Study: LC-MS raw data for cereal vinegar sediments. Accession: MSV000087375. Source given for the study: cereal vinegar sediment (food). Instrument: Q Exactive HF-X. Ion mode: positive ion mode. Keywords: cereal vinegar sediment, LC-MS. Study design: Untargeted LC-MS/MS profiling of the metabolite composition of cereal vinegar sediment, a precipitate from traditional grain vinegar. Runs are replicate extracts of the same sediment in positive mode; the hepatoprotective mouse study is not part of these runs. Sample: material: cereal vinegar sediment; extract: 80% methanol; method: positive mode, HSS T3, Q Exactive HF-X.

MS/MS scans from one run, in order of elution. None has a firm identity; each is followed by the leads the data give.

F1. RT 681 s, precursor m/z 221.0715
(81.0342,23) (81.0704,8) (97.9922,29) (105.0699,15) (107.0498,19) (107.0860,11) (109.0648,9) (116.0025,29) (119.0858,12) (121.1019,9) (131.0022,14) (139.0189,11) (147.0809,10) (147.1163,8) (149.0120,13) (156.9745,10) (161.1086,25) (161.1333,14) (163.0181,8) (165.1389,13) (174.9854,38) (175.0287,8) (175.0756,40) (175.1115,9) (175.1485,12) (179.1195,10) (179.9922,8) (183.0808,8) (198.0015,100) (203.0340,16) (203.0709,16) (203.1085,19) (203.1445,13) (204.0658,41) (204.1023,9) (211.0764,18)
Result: Small ions: 121.1019 C9H13+, 119.0858 C9H11+, 107.0860 C8H11+, 107.0498 C7H7O+, 105.0699 C8H9+, 81.0704 C6H9+, 81.0342 C5H5O+.

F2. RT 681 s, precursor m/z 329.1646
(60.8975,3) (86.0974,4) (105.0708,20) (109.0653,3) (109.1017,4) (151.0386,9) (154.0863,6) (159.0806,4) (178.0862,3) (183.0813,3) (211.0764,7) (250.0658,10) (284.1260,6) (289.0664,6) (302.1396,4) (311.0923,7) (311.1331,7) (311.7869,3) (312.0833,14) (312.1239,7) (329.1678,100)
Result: Small ions: 109.1017 C8H13+, 109.0653 C7H9O+, 105.0708 C8H9+, 86.0974 C5H12N+. Commonly read as 86.0974 (leucine or isoleucine immonium), though other structures fit.

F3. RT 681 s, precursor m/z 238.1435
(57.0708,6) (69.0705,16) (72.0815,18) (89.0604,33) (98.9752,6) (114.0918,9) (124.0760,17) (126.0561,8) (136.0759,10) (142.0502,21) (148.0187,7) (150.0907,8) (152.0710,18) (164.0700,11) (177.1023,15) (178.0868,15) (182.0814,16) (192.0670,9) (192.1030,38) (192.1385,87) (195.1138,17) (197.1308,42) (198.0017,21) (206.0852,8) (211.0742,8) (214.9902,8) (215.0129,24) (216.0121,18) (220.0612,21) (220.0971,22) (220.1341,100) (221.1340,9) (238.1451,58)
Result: Ion C13H20NO3+, likely [M+H]+ of C13H19NO3; structure open. Confidence 0.86.
Peak assignments: 57.0708 C4H9+ (loss of C9H11NO3); 69.0705 C5H9+ (loss of C8H11NO3); 72.0815 C4H10N+ (loss of C9H10O3); 114.0918 C6H12NO+ (loss of C7H8O2); 124.0760 C7H10NO+ (loss of C6H10O2); 126.0561 C6H8NO2+ (loss of C7H12O); 136.0759 C8H10NO+ (loss of C5H10O2); 142.0502 C6H8NO3+ (loss of C7H12); 152.0710 C8H10NO2+ (loss of C5H10O); 178.0868 C10H12NO2+ (loss of C3H8O); 182.0814 C9H12NO3+ (loss of C4H8); 192.1030 C11H14NO2+ (loss of C2H6O); 192.1385 C12H18NO+ (loss of CH2O2); 220.1341 C13H18NO2+ (loss of H2O); 238.1451 C13H20NO3+ precursor

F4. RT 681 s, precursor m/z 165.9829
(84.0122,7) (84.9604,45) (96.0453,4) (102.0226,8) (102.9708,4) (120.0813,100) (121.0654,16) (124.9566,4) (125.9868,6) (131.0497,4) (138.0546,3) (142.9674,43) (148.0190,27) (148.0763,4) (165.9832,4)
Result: Unknown.

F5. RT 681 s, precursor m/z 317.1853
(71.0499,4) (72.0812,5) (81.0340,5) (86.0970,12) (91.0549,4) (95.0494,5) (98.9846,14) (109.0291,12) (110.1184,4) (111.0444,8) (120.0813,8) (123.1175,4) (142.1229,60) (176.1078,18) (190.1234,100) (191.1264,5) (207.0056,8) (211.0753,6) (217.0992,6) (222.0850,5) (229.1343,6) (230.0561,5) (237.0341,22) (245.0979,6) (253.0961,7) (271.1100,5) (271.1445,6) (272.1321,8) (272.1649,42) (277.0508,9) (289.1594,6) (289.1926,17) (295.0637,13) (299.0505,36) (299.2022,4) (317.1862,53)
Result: Neutral losses: CO to 289.1926, CH3NO to 272.1649. Small ions: 142.1229 C8H16NO+, 120.0813 C8H10N+, 111.0444 C6H7O2+, 109.0291 C6H5O2+, 95.0494 C6H7O+, 86.0970 C5H12N+, 81.0340 C5H5O+, 72.0812 C4H10N+. Tentative formulas, best first: C18H25N2O3+, score 0.33.

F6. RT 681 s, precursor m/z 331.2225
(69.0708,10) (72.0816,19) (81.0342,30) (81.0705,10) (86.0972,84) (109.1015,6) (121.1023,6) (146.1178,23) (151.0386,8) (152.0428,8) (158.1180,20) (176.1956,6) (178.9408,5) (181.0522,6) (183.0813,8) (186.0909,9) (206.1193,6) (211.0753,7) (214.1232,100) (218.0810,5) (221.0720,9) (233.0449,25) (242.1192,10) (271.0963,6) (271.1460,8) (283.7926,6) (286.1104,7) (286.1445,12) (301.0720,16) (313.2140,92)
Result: Ion formula probably C16H31N2O5+. Likely class: Carboxylic acids and derivatives. Confidence 0.71.
Peak assignments: 69.0708 C5H9+; 72.0816 C4H10N+; 81.0342 C5H5O+; 81.0705 C6H9+; 86.0972 C5H12N+; 109.1015 C8H13+; 121.1023 C9H13+; 146.1178 C7H16NO2+ (loss of C9H15NO3); 158.1180 C8H16NO2+ (loss of C8H15NO3); 214.1232 C14H16NO+ (loss of C2H15NO4); 313.2140 C16H29N2O4+ (loss of H2O)

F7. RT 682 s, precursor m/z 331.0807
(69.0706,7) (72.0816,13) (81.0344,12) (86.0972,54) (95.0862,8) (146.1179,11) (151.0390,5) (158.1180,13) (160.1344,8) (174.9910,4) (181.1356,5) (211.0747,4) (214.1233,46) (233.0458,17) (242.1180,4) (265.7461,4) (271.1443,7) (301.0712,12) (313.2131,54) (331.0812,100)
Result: Neutral losses: CH2O to 301.0712. Small ions: 146.1179 C7H16NO2+, 95.0862 C7H11+, 86.0972 C5H12N+, 81.0344 C5H5O+, 72.0816 C4H10N+, 69.0706 C5H9+. Commonly read as 86.0972 (leucine or isoleucine immonium), though other structures fit.

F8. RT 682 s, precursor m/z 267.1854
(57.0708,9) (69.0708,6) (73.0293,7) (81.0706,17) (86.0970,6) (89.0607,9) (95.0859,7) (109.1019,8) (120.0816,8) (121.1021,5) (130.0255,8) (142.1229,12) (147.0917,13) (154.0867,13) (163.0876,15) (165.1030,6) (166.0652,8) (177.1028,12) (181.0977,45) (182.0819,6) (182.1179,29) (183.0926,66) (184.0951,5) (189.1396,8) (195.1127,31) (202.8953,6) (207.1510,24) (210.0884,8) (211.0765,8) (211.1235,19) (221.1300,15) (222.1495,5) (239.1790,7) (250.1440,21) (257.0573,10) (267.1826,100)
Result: Neutral losses: C4H8 to 211.1235, C6H6 to 189.1396. Small ions: 121.1021 C9H13+, 120.0816 C8H10N+, 109.1019 C8H13+, 95.0859 C7H11+, 89.0607 C4H9O2+, 86.0970 C5H12N+, 81.0706 C6H9+, 69.0708 C5H9+.

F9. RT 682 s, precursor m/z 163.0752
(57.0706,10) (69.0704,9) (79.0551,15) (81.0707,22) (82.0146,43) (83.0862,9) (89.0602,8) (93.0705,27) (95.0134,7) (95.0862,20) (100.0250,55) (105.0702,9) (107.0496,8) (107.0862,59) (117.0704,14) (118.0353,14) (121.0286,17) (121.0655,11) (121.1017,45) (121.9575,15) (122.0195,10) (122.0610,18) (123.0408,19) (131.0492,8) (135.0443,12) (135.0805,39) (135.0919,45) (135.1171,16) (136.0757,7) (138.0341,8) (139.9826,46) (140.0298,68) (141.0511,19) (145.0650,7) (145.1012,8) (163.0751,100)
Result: The ion is C10H11O2+.

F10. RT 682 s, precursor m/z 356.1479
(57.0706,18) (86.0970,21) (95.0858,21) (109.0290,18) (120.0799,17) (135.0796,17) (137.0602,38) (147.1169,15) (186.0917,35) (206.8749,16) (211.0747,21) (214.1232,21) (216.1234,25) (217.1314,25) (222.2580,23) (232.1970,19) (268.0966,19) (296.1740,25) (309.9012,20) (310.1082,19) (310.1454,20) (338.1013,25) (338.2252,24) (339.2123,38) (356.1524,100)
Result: Ion formula probably C20H22NO5+. This scan alone may not settle the call.

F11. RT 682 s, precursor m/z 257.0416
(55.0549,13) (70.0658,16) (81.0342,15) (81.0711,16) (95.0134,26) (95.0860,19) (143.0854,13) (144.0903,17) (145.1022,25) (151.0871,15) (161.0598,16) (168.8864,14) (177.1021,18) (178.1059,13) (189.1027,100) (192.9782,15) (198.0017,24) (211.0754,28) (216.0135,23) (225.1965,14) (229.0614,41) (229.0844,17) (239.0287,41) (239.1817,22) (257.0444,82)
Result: Small ions: 95.0134 C5H3O2+, 81.0342 C5H5O+, 55.0549 C4H7+.

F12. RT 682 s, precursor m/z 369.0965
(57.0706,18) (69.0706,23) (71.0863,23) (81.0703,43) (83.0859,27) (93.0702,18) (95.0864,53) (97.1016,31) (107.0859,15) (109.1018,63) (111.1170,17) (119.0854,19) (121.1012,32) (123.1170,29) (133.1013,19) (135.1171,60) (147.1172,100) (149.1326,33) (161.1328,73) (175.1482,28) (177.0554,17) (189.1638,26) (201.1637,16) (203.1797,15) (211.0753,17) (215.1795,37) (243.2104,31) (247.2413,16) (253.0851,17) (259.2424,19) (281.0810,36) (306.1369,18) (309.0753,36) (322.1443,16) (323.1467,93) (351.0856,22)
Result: Ion C20H17O7+, likely [M+H]+ of C20H16O7; structure open.

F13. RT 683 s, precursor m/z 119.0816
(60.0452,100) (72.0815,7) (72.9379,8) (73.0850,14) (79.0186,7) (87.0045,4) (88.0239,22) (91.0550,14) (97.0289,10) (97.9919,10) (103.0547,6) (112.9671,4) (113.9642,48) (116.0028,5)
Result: Ion formula probably C4H11N2O2+. Another ion of the same compound would help confirm this.

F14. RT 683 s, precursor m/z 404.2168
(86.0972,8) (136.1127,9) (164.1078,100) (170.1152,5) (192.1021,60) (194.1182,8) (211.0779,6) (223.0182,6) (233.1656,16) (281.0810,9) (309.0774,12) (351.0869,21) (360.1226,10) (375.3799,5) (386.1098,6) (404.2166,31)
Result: Small ions: 164.1078 C10H14NO+, 136.1127 C9H14N+, 86.0972 C5H12N+.

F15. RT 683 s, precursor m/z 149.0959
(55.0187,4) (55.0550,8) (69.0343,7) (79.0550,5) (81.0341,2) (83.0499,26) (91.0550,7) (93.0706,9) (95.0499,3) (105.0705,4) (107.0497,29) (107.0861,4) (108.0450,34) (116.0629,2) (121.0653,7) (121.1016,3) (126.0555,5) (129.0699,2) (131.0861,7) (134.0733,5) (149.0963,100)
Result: The ion is C10H13O+. Confidence 1.00.
Peak assignments: 55.0187 C3H3O+ (loss of C7H10); 55.0550 C4H7+ (loss of C6H6O); 69.0343 C4H5O+ (loss of C6H8); 79.0550 C6H7+ (loss of C4H6O); 81.0341 C5H5O+ (loss of C5H8); 83.0499 C5H7O+ (loss of C5H6); 91.0550 C7H7+ (loss of C3H6O); 93.0706 C7H9+ (loss of C3H4O); 95.0499 C6H7O+ (loss of C4H6); 105.0705 C8H9+ (loss of C2H4O); 107.0497 C7H7O+ (loss of C3H6); 107.0861 C8H11+ (loss of C2H2O); 121.0653 C8H9O+ (loss of C2H4); 121.1016 C9H13+ (loss of CO); 131.0861 C10H11+ (loss of H2O); 134.0733 C9H10O+•; 149.0963 C10H13O+ precursor

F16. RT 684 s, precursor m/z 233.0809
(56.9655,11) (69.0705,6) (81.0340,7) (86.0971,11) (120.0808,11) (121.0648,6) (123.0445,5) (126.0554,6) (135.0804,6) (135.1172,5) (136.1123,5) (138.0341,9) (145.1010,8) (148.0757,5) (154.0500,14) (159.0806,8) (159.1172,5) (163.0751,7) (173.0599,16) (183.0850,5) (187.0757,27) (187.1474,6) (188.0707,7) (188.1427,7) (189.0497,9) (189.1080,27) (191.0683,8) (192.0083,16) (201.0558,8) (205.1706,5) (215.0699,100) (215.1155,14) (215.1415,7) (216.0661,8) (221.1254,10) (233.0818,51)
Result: Neutral losses: CH2O2 to 187.0757, C2H4O2 to 173.0599. Small ions: 126.0554 C6H8NO2+, 86.0971 C5H12N+, 81.0340 C5H5O+, 69.0705 C5H9+.
